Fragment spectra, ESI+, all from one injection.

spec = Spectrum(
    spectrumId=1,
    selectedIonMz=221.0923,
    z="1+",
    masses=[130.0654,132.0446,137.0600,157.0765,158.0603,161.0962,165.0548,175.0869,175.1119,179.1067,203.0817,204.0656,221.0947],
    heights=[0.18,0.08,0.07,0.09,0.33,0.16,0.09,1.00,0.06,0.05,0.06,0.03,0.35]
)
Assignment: Losses from the precursor: CH2O2 to 175.0869. Tentatively Oxindolylalanine, NC(CC1C(=O)Nc2ccccc21)C(=O)O (C11H12N2O3, [M+H]+). It comes off at 2.0 min.
Structure candidates for C11H12N2O3 [M+H]+, most likely first: Oxindolylalanine, NC(CC1C(=O)Nc2ccccc21)C(=O)O: 0.62; O=C(O)C1CC2c3ccccc3NOC2N1: 0.04; 2-(3-amino-2-oxo-3,4-dihydro-1H-quinolin-4-yl)acetic acid, NC1C(=O)Nc2ccccc2C1CC(=O)O: 0.04; O=C(O)C1CC2(O)c3ccccc3NC2N1: 0.03; other: 0.27

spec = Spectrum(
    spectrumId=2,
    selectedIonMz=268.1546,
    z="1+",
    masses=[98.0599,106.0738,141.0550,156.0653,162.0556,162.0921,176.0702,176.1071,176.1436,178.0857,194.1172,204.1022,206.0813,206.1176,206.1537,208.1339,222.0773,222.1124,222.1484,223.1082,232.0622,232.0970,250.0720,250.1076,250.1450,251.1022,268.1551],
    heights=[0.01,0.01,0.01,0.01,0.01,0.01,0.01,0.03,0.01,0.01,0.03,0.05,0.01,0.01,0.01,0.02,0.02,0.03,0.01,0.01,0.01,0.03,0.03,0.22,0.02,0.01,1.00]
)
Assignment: Losses from the precursor: C2H6O to 222.1124. The ion is C14H22NO4+. It comes off at 2.1 min.

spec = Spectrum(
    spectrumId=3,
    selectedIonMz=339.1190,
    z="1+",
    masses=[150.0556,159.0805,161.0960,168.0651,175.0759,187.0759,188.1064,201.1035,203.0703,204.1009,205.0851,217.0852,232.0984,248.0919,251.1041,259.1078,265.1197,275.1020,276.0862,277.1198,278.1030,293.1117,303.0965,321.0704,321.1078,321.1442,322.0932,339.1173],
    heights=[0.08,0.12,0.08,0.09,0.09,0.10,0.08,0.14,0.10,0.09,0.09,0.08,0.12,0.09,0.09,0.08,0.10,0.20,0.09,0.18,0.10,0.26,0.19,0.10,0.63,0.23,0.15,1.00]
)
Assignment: Losses from the precursor: NH3 to 322.0932, H2O to 321.1078, CH2O2 + H2O to 275.1020, C2H2O3 to 265.1197. The ion is C15H19N2O7+. This scan alone may not settle the call. It comes off at 2.1 min.

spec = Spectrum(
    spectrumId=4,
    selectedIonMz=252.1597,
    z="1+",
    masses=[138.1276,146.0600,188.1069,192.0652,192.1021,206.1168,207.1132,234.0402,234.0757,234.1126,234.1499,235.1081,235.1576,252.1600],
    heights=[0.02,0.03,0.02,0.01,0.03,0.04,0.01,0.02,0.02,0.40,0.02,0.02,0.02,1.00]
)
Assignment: The ion is C14H22NO3+. This scan alone may not settle the call. It comes off at 2.0 min.

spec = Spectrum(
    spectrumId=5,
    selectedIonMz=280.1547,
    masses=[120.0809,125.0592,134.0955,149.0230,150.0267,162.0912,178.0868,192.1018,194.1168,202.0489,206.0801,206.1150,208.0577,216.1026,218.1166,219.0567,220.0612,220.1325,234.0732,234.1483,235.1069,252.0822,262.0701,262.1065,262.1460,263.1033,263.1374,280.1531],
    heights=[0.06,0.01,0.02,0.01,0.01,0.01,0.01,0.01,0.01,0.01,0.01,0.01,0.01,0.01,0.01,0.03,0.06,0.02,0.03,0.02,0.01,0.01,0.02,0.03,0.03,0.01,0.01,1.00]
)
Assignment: Losses from the precursor: CH2O2 to 234.1483, C2H4O2 to 220.1325, C6H10O4 to 134.0955. The ion is C15H22NO4+. It comes off at 1.9 min.

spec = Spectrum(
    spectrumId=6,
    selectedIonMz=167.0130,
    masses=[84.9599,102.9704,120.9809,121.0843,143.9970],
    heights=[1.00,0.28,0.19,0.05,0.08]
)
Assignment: Likely inorganic or metal-containing ion. It comes off at 2.1 min.

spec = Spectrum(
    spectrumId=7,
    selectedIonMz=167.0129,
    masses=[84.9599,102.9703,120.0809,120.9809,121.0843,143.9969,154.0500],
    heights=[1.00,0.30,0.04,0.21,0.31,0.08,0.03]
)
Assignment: Likely inorganic or metal-containing ion. This scan alone may not settle the call. It comes off at 2.0 min.

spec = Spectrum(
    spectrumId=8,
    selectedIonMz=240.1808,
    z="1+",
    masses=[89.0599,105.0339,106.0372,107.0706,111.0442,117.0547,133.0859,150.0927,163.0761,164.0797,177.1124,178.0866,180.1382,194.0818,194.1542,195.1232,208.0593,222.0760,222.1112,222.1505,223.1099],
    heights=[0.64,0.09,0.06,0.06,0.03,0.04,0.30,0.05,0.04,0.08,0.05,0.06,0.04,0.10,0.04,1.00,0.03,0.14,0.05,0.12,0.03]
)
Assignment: Losses from the precursor: C2H7N to 195.1232. Ion C10H26NO5+, likely [M+NH4]+ of C10H22O5; structure open. This scan alone may not settle the call. It comes off at 2.1 min.

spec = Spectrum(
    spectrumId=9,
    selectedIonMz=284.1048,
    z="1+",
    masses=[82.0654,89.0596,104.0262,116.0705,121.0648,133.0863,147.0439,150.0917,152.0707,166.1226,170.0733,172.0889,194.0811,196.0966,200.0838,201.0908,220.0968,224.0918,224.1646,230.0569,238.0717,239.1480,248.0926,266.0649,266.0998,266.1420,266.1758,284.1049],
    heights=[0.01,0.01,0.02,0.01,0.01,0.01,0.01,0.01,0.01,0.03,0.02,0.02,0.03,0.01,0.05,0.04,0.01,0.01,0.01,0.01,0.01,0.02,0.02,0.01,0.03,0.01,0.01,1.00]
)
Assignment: By mass alone: 166.1226 C10H16NO+, 152.0707 C8H10NO2+, 150.0917 C9H12NO+, 121.0648 C8H9O+, 116.0705 C5H10NO2+, 89.0596 C4H9O2+, 82.0654 C5H8N+. It comes off at 2.0 min.

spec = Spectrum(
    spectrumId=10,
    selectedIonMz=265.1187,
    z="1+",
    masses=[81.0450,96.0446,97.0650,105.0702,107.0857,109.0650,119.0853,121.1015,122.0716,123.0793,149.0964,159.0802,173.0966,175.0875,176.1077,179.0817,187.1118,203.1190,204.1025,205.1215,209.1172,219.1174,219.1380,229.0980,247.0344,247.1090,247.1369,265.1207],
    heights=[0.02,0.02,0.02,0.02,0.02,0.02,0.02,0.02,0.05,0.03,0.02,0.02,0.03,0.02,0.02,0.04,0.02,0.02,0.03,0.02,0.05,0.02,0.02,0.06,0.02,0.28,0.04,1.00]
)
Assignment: Losses from the precursor: H2O to 247.1090, 2 H2O to 229.0980. By mass alone: 159.0802 C11H11O+, 149.0964 C10H13O+, 121.1015 C9H13+, 119.0853 C9H11+, 109.0650 C7H9O+, 96.0446 C5H6NO+, 81.0450 C4H5N2+. Ranked ion formulas (unconfirmed): C13H17N2O4+, score 0.84. If right, neutral C13H16N2O4, [M+H]+. It comes off at 2.0 min.

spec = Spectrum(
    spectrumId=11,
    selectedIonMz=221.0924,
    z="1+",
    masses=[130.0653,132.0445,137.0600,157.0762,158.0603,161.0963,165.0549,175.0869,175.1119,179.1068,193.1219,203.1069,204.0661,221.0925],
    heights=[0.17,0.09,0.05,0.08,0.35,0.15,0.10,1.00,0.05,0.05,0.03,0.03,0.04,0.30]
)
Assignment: Losses from the precursor: CH2O2 to 175.0869. Tentatively Oxindolylalanine, NC(CC1C(=O)Nc2ccccc21)C(=O)O (C11H12N2O3, [M+H]+). It comes off at 2.1 min.
Structure candidates for C11H12N2O3 [M+H]+, most likely first: Oxindolylalanine, NC(CC1C(=O)Nc2ccccc21)C(=O)O: 0.62; O=C(O)C1CC2c3ccccc3NOC2N1: 0.04; 2-(3-amino-2-oxo-3,4-dihydro-1H-quinolin-4-yl)acetic acid, NC1C(=O)Nc2ccccc2C1CC(=O)O: 0.04; O=C(O)C1CC2(O)c3ccccc3NC2N1: 0.03; other: 0.27

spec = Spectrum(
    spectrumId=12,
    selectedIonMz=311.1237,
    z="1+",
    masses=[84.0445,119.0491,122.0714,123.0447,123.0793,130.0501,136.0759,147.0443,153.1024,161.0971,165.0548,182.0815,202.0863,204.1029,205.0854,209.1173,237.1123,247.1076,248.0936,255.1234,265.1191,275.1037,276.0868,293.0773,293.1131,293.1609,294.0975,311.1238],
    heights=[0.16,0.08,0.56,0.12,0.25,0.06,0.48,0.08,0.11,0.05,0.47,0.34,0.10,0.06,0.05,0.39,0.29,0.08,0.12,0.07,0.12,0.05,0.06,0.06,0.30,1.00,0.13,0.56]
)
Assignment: Losses from the precursor: NH3 to 294.0975, H2O to 293.1131, CH2O2 to 265.1191, C5H7NO3 to 182.0815. The ion is C14H19N2O6+. Class: Carboxylic acids and derivatives. It comes off at 2.1 min.

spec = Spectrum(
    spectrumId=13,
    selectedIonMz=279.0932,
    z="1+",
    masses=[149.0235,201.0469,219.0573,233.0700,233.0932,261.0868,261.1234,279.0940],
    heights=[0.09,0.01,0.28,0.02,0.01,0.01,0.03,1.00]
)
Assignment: Best ion formula, uncertain: C18H16OP+. It comes off at 2.0 min.

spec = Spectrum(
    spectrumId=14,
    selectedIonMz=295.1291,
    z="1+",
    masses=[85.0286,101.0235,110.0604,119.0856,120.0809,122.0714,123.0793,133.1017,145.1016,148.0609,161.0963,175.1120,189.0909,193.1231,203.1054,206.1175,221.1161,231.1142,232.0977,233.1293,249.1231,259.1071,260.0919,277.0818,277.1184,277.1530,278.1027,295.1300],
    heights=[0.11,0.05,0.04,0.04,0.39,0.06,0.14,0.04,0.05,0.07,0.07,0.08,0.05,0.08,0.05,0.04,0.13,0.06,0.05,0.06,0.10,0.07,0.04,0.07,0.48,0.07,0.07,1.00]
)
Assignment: Losses from the precursor: NH3 to 278.1027, H2O to 277.1184, 2 H2O to 259.1071, CH2O2 to 249.1231. The ion is C14H19N2O5+. This scan alone may not settle the call. It comes off at 2.0 min.

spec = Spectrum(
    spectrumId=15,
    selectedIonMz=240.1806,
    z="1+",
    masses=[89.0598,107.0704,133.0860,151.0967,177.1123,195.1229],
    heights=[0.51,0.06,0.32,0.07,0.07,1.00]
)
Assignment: Losses from the precursor: C2H7N to 195.1229. [M+NH4]+ of C10H22O5, probably 3,6,9,12-Tetraoxatetradecan-1-ol, CCOCCOCCOCCOCCO. Class: Organooxygen compounds. It comes off at 2.0 min.
Structure candidates for C10H22O5 [M+NH4]+, most likely first: 3,6,9,12-Tetraoxatetradecan-1-ol, CCOCCOCCOCCOCCO: 0.73; other: 0.27

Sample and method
Source given for the study: environmental samples
Instrument: Q Exactive
Study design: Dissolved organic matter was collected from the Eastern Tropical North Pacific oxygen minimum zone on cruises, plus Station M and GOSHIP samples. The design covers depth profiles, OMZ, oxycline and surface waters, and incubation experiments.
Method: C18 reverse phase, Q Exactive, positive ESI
Extract: solid phase extraction (PPL), methanol
Material: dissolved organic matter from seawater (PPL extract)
Study: Lab ETNP 2017 and 2018
